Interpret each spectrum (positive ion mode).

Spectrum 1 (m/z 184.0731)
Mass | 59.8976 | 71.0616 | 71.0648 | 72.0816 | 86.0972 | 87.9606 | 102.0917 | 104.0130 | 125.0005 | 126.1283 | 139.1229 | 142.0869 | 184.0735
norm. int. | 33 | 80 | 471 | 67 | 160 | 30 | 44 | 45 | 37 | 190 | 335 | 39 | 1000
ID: Best ion formula, uncertain: C5H15NO4P+. Possibly formed in the source. tR 27.8 min.

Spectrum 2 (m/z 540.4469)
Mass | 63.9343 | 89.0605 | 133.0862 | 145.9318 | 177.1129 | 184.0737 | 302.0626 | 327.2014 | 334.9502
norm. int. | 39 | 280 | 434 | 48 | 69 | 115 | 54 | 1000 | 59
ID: [M+NH4]+ of C28H58O8; a weak lead is CCCCCCCCCCCCCCOCCOCCOCCOCCOCCOCCOCCO or something close to it. Class: Organooxygen compounds. tR 27.8 min.
Peak formulas, by exact mass: 327.2014 C14H31O8+
Chance of each structure for C28H58O8 [M+NH4]+: CCCCCCCCCCCCCCOCCOCCOCCOCCOCCOCCOCCO 58%; none of these 42%

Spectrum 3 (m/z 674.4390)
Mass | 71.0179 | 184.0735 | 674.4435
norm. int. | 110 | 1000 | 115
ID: A weak lead: PS O-29:3, C35H64NO9P, [M+H]+. tR 27.8 min.

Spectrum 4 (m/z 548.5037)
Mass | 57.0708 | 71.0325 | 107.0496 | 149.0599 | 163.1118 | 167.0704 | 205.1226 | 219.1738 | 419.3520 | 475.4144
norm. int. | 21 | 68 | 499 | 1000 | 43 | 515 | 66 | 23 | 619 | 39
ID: Likely Irganox 1076, CCCCCCCCCCCCCCCCCCOC(=O)CCc1cc(C(C)(C)C)c(O)c(C(C)(C)C)c1 or a close isomer (C35H62O3, [M+NH4]+). Class: Fatty Acyls. tR 27.8 min.
Peak formulas, by exact mass: 107.0496 C7H7O+; 149.0599 C9H9O2+; 163.1118 C11H15O+; 167.0704 C9H11O3+; 205.1226 C13H17O2+; 419.3520 C27H47O3+
Chance of each structure for C35H62O3 [M+NH4]+: Irganox 1076, CCCCCCCCCCCCCCCCCCOC(=O)CCc1cc(C(C)(C)C)c(O)c(C(C)(C)C)c1 73%; octadecyl 3-(2,3-ditert-butyl-4-hydroxyphenyl)propanoate, CCCCCCCCCCCCCCCCCCOC(=O)CCc1ccc(O)c(C(C)(C)C)c1C(C)(C)C 5%; none of these 22%

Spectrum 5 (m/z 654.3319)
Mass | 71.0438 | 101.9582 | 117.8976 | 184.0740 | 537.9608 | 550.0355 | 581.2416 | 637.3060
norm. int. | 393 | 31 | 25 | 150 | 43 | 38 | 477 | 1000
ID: Tentatively CC(C)(C)c1ccc(OP2(=O)OCC3(CO2)COP(=O)(Oc2ccc(C(C)(C)C)cc2C(C)(C)C)OC3)c(C(C)(C)C)c1 (C33H50O8P2, [M+NH4]+). This scan alone may not settle the call. tR 27.8 min.
Peak formulas, by exact mass: 637.3060 C33H51O8P2+ (loss of NH3)
Chance of each structure for C33H50O8P2 [M+NH4]+: CC(C)(C)c1ccc(OP2(=O)OCC3(CO2)COP(=O)(Oc2ccc(C(C)(C)C)cc2C(C)(C)C)OC3)c(C(C)(C)C)c1 58%; none of these 42%

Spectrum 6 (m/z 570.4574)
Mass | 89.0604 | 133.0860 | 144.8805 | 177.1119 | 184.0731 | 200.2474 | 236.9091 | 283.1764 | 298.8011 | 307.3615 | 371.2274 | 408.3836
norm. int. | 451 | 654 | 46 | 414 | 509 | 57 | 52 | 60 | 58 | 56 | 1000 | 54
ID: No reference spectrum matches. No confident formula. By mass alone: 133.0860 C6H13O3+, 89.0604 C4H9O2+. tR 27.8 min.

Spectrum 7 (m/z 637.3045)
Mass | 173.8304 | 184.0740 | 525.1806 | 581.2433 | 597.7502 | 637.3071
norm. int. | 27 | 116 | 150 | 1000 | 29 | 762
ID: Best ion formula, uncertain: C33H51O8P2+. This ion alone may not settle the call. tR 27.8 min.
Peak formulas, by exact mass: 525.1806 C25H35O8P2+; 581.2433 C29H43O8P2+ (loss of C4H8); 637.3071 precursor

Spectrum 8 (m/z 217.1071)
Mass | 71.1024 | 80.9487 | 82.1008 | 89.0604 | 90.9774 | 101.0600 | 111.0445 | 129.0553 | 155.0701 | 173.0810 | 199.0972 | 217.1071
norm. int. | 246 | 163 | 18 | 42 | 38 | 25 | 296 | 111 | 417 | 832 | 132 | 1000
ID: Likely formula C10H16O5 ([M+H]+, ion C10H17O5+). This scan alone may not settle the call. tR 27.8 min.
Peak formulas, by exact mass: 89.0604 C4H9O2+; 111.0445 C6H7O2+; 129.0553 C6H9O3+ (loss of C4H8O2); 155.0701 C8H11O3+ (loss of C2H6O2); 173.0810 C8H13O4+ (loss of C2H4O); 199.0972 C10H15O4+ (loss of H2O); 217.1071 precursor
Chance of each structure: Lactone G (AA-DEG), O=C1CCCCC(=O)OCCOCCO1 as [M+H]+ 23%; bis(2-hydroxyethyl) hexanedioate, O=C(CCCCC(=O)OCCO)OCCO as [M+H-H2O]+ 4%; none of these 73%

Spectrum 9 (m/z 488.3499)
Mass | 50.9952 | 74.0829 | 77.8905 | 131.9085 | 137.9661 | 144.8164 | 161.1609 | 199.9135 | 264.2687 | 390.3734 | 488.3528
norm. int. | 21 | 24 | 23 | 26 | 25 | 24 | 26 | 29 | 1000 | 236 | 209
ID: A weak lead: CerP 26:1;O2, C26H52NO6P, [M+H-H2O]+. tR 27.8 min.
Peak formulas, by exact mass: 264.2687 C18H34N+; 390.3734 C26H48NO+ (loss of H3PO4); 488.3528 precursor

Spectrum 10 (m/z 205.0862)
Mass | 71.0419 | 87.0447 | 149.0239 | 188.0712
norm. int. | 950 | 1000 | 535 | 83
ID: Likely formula C12H12O3 ([M+H]+, ion C12H13O3+). tR 27.8 min.
Peak formulas, by exact mass: 87.0447 C4H7O2+; 149.0239 C8H5O3+ (loss of C4H8)
Chance of each structure for C12H14O4 [M+H-H2O]+: Monobutyl phthalate, CCCCOC(=O)c1ccccc1C(=O)O 10%; none of these 90%

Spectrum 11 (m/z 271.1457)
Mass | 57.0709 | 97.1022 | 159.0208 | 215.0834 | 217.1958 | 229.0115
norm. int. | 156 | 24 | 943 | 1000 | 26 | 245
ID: Likely formula C14H23O3P ([M+H]+, ion C14H24O3P+). tR 27.8 min.
Peak formulas, by exact mass: 57.0709 C4H9+; 159.0208 C6H8O3P+; 215.0834 C10H16O3P+ (loss of C4H8)
Chance of each structure for C14H23O3P [M+H]+: (2,4-ditert-butylphenyl) dihydrogen phosphite, CC(C)(C)c1ccc(OP(O)O)c(C(C)(C)C)c1 19%; none of these 81%

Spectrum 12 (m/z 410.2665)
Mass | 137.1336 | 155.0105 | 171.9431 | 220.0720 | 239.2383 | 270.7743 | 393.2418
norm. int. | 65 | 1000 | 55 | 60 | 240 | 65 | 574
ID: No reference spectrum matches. Ranked ion formulas (unconfirmed): C19H41NO6P+ 0.78; C24H37NNaO3+ 0.09. Assuming C19H41NO6P+: assigned ions: 393.2418 C19H38O6P+, 239.2383 C16H31O+, 155.0105 C3H8O5P+, 137.1336 C10H17+. Neutral losses: NH3 to 393.2418. tR 27.9 min.

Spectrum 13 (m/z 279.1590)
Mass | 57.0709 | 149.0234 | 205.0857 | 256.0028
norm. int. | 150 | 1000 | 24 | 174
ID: Likely formula C16H22O4 ([M+H]+, ion C16H23O4+). Class: Benzene and substituted derivatives. tR 27.9 min.
Peak formulas, by exact mass: 57.0709 C4H9+; 149.0234 C8H5O3+
Chance of each structure for C16H22O4 [M+H]+: Dibutyl phthalate, CCCCOC(=O)c1ccccc1C(=O)OCCCC 30%; Diisobutyl phthalate, CC(C)COC(=O)c1ccccc1C(=O)OCC(C)C 7%; none of these 63%

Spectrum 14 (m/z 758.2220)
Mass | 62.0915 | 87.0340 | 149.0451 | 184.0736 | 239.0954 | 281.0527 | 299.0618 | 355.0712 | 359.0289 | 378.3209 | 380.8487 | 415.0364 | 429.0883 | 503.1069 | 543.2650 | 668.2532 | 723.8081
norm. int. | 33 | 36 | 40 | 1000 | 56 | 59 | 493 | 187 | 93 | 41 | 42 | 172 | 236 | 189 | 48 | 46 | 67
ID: Likely siloxane background ion. tR 27.9 min.

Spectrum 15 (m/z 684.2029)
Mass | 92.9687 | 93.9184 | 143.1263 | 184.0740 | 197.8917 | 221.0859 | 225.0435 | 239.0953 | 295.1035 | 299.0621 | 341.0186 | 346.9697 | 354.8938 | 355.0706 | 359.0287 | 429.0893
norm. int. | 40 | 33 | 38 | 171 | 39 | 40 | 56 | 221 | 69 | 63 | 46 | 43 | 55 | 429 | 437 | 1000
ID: Likely siloxane background ion. tR 27.9 min.

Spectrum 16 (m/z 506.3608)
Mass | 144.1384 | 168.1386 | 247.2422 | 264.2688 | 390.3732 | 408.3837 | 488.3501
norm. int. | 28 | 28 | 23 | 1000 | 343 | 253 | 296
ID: Likely the lipid CerP 26:1;O2 (C26H52NO6P, [M+H]+). tR 27.9 min.
Peak formulas, by exact mass: 264.2688 C18H34N+; 408.3837 C26H50NO2+ (loss of H3PO4); 488.3501 C26H51NO5P+ (loss of H2O)

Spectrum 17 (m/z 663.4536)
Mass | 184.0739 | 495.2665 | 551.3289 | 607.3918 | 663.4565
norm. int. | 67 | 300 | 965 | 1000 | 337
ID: [M+H]+ of C42H63O4P, probably Tris(2,4-di-tert-butylphenyl)phosphate, CC(C)(C)c1ccc(OP(=O)(Oc2ccc(C(C)(C)C)cc2C(C)(C)C)Oc2ccc(C(C)(C)C)cc2C(C)(C)C)c(C(C)(C)C)c1. Class: Organic phosphoric acids and derivatives. tR 27.9 min.
Peak formulas, by exact mass: 495.2665 C30H40O4P+; 551.3289 C34H48O4P+; 607.3918 C38H56O4P+ (loss of C4H8); 663.4565 precursor
Chance of each structure for C42H63O4P [M+H]+: Tris(2,4-di-tert-butylphenyl)phosphate, CC(C)(C)c1ccc(OP(=O)(Oc2ccc(C(C)(C)C)cc2C(C)(C)C)Oc2ccc(C(C)(C)C)cc2C(C)(C)C)c(C(C)(C)C)c1 77%; none of these 23%

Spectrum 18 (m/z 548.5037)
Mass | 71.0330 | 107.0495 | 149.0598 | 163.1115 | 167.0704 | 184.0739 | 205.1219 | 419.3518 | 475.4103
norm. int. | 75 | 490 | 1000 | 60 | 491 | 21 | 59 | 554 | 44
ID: Likely Irganox 1076, CCCCCCCCCCCCCCCCCCOC(=O)CCc1cc(C(C)(C)C)c(O)c(C(C)(C)C)c1 or a close isomer (C35H62O3, [M+NH4]+). Class: Fatty Acyls. tR 28.0 min.
Peak formulas, by exact mass: 107.0495 C7H7O+; 149.0598 C9H9O2+; 163.1115 C11H15O+; 167.0704 C9H11O3+; 205.1219 C13H17O2+; 419.3518 C27H47O3+
Chance of each structure for C35H62O3 [M+NH4]+: Irganox 1076, CCCCCCCCCCCCCCCCCCOC(=O)CCc1cc(C(C)(C)C)c(O)c(C(C)(C)C)c1 73%; octadecyl 3-(2,3-ditert-butyl-4-hydroxyphenyl)propanoate, CCCCCCCCCCCCCCCCCCOC(=O)CCc1ccc(O)c(C(C)(C)C)c1C(C)(C)C 5%; none of these 22%

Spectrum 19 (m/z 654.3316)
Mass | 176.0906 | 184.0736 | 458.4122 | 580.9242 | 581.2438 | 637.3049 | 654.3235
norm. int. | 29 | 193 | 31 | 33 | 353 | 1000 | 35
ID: Tentatively CC(C)(C)c1ccc(OP2(=O)OCC3(CO2)COP(=O)(Oc2ccc(C(C)(C)C)cc2C(C)(C)C)OC3)c(C(C)(C)C)c1 (C33H50O8P2, [M+NH4]+). This scan alone may not settle the call. tR 28.0 min.
Peak formulas, by exact mass: 581.2438 C29H43O8P2+ (loss of C4H11N); 637.3049 C33H51O8P2+ (loss of NH3)
Chance of each structure for C33H50O8P2 [M+NH4]+: CC(C)(C)c1ccc(OP2(=O)OCC3(CO2)COP(=O)(Oc2ccc(C(C)(C)C)cc2C(C)(C)C)OC3)c(C(C)(C)C)c1 58%; none of these 42%

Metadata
Instrument: Q Exactive
Method: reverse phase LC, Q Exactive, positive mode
Material: lipid standard mix
Run type: standard
Study: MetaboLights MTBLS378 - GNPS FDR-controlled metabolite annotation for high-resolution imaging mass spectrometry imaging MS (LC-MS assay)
